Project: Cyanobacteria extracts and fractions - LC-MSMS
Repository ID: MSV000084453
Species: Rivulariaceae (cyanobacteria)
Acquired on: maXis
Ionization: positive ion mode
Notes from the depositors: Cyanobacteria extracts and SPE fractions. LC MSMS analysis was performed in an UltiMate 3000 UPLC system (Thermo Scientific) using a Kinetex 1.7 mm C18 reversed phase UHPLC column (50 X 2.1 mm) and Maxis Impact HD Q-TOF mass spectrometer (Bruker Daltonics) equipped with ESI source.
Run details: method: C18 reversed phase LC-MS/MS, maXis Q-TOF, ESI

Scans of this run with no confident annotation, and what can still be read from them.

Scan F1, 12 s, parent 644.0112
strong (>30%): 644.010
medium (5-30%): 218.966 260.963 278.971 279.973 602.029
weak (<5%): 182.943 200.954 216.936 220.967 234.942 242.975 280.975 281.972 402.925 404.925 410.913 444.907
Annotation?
Likely inorganic or metal-containing ion. This scan alone may not settle the call. Confidence 0.73.

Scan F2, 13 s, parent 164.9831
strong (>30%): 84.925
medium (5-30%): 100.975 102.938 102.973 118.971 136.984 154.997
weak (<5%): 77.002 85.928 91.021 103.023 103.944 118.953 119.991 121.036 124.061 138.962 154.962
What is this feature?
Likely inorganic or metal-containing ion. This scan alone may not settle the call. Confidence 0.78.

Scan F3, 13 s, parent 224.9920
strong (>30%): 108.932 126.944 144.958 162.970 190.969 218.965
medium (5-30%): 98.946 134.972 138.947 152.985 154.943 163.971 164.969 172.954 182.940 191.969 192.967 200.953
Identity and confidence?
Likely inorganic or metal-containing ion. This scan alone may not settle the call. Confidence 0.78.

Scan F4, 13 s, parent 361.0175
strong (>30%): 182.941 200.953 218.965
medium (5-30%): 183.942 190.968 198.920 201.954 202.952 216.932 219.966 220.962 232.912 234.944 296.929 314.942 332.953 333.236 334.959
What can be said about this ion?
Likely inorganic or metal-containing ion. Confidence 0.80.

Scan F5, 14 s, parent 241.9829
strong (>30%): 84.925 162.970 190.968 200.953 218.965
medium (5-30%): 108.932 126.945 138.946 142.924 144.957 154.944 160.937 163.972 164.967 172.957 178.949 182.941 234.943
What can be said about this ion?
Likely inorganic or metal-containing ion. Confidence 0.80.

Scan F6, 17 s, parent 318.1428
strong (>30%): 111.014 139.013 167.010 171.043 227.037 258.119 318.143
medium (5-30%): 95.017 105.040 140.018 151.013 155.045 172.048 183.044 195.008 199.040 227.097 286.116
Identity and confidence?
Ion formula probably C14H21N3NaO4+. Confidence 0.56.

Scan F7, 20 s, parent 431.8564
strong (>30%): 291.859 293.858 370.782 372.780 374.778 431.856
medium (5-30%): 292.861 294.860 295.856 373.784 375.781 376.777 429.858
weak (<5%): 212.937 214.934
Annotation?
Likely inorganic or metal-containing ion. Confidence 0.80.

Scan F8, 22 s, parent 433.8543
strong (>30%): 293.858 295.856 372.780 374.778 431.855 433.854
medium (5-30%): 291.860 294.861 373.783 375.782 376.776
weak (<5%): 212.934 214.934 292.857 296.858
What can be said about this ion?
Likely inorganic or metal-containing ion. Confidence 0.80.

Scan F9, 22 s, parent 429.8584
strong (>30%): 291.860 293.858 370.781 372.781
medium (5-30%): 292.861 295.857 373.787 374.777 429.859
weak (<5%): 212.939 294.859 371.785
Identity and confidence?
Likely inorganic or metal-containing ion. Confidence 0.80.

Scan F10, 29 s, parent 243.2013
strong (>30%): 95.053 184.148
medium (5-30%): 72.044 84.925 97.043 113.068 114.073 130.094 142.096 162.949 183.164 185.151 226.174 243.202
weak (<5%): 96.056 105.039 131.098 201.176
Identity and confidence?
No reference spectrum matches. No confident formula. Neutral losses: NH3 to 226.174.

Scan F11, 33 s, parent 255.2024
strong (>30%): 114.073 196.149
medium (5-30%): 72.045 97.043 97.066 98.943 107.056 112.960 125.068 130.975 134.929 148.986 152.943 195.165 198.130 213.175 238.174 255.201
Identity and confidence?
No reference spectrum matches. No confident formula. Neutral losses: NH3 to 238.174.

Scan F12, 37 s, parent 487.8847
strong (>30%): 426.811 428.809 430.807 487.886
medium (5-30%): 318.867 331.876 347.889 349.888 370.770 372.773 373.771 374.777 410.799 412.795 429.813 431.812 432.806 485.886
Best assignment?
Likely inorganic or metal-containing ion. Confidence 0.80.

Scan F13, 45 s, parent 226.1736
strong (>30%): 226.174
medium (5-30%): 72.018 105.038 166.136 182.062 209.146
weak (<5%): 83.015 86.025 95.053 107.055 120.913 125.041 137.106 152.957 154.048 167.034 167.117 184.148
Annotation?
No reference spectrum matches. No confident formula. Neutral losses: NH3 to 209.146.

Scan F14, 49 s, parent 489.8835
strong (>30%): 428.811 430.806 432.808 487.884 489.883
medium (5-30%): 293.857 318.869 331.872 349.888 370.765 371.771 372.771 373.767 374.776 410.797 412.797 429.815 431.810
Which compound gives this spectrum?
Likely inorganic or metal-containing ion. Confidence 0.80.

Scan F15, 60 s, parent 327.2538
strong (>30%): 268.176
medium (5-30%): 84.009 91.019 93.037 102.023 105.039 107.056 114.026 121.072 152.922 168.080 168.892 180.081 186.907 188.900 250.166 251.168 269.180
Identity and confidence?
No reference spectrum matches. No confident formula. Neutral losses: C3H9N to 268.176. Small ions: 84.009 C3H2NO2+.

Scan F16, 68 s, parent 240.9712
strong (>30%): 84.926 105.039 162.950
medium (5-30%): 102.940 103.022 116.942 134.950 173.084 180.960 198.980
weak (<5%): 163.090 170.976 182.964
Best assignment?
Likely inorganic or metal-containing ion. Confidence 0.80.

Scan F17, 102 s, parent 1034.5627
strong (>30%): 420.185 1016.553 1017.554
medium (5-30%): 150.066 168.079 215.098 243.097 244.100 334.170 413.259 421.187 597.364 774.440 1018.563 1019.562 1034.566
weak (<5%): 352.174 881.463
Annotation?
Ion formula probably C52H76N9O13+. Confidence 0.51.

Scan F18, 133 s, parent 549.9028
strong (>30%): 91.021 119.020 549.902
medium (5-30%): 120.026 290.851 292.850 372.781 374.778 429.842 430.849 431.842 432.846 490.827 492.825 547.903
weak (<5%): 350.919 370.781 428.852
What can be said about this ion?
Likely inorganic or metal-containing ion. Confidence 0.80.

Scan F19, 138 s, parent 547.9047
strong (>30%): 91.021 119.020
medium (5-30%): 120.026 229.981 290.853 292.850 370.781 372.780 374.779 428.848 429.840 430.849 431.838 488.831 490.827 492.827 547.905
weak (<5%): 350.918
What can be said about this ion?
Likely inorganic or metal-containing ion. Confidence 0.80.

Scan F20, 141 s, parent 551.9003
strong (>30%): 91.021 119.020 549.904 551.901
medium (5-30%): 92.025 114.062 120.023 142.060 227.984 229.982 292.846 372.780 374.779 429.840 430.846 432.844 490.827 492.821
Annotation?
Likely inorganic or metal-containing ion. Confidence 0.80.

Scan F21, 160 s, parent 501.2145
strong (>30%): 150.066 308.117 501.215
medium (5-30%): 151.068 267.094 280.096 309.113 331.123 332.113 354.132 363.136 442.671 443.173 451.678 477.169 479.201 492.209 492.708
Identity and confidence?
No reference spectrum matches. Formula candidates: C26H28F3N4O3+ (score 0.10, explains 70%).

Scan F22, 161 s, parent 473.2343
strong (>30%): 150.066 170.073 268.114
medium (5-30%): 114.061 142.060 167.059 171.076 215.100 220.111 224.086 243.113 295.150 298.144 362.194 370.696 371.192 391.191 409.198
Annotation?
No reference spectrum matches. No confident formula. Small ions: 142.060 C5H8N3O2+.

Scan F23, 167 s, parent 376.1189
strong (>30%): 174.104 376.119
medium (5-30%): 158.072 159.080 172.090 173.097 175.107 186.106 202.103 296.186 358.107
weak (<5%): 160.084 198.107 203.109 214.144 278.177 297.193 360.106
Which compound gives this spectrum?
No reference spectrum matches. Formula candidates: C14H22N3O7S+ (score 0.11, explains 84%). Neutral losses: H2O to 358.107.

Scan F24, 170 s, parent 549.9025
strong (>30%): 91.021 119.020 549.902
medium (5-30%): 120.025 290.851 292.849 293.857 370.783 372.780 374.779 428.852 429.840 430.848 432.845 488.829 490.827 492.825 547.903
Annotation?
Likely inorganic or metal-containing ion. Confidence 0.80.

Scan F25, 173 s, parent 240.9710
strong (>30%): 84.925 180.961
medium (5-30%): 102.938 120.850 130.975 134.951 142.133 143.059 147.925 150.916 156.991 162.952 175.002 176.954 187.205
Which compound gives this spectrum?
Likely inorganic or metal-containing ion. Confidence 0.80.
